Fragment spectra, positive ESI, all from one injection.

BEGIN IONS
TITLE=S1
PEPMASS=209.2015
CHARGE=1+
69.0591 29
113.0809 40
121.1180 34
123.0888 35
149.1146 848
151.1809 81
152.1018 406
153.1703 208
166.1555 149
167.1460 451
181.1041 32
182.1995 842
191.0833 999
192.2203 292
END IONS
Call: Ion formula C13H25N2+; adduct and structure open. This scan alone may not settle the call. RT = 22.2 min

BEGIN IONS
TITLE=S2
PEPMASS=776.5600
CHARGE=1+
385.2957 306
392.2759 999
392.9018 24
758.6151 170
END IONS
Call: Best ion formula, uncertain: C45H79NO7P+. This scan alone may not settle the call. RT = 21.3 min

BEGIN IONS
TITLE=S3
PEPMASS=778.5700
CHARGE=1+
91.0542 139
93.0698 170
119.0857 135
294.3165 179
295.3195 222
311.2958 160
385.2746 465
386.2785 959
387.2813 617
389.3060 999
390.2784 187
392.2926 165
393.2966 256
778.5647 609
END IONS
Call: By mass alone: 119.0857 C9H11+, 93.0698 C7H9+, 91.0542 C7H7+. No confident formula. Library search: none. RT = 21.4 min

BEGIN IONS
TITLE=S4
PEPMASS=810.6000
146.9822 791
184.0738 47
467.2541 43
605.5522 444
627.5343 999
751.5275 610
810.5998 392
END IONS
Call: Best ion formula, uncertain: C44H86NNaO8P+. This scan alone may not settle the call. RT = 22.0 min.
Peak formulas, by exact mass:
m/z 146.9822 C2H5NaO4P+
m/z 467.2541 C23H41NaO6P+
m/z 605.5522 C39H73O4+
m/z 751.5275 C41H77NaO8P+ (loss of C3H9N)
m/z 810.5998 precursor

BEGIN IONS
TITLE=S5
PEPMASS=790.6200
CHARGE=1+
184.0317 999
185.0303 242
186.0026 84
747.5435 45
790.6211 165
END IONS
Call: Best ion formula, uncertain: C47H84NO8+. RT = 21.8 min.
Peak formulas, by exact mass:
m/z 185.0303 C4H9O8+
m/z 790.6211 precursor

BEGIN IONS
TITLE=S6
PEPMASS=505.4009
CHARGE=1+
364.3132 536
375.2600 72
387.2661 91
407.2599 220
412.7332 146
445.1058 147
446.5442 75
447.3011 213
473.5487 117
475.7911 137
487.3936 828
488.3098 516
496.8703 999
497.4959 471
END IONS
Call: Best ion formula, uncertain: C30H53N2O4+. This scan alone may not settle the call. RT = 22.1 min

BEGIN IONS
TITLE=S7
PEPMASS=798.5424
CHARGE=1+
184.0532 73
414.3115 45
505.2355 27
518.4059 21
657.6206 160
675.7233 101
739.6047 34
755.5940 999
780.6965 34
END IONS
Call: Ion formula C45H78NNaO7P+; adduct and structure open. This scan alone may not settle the call. Much of the strong signal is not assigned to this ion. RT = 21.4 min

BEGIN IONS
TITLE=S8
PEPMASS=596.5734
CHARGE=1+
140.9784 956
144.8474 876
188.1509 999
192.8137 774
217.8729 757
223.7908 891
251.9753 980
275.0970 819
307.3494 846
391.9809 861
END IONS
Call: Reads as inorganic or metal-containing ion. RT = 22.1 min

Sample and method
Sample origin: Homo sapiens
MS platform: LTQ Velos ETD
Clinical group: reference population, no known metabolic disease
Material: cerebrospinal fluid
Method: LC-MS/MS lipidomics, positive mode
Project: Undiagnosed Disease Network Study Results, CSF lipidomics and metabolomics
Keywords: metabolomics, lipidomics, rare disease, cerebrospinal fluid, undiagnosed diseases
